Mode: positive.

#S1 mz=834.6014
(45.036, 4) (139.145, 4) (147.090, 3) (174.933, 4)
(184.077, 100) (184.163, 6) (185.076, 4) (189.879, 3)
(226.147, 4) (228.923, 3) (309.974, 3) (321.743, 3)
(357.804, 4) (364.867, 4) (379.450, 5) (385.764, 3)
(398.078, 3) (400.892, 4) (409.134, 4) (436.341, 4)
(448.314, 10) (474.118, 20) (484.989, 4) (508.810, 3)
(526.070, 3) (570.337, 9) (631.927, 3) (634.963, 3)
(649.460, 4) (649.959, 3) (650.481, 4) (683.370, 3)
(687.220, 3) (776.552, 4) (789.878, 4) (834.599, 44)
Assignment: Ion formula probably C48H85NO8P+. RT = 5.0 min

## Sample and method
Species: Rattus norvegicus
Group: pooled sample per diet group
Treatment: whole grain waxy flour control
Method: lipidomics CSH MS/MS positive
Material: plasma
Project: Metabolomics Workbench ST000343 - GNPS - Modification of metabolites by gut microbiota in response to diet
Accession: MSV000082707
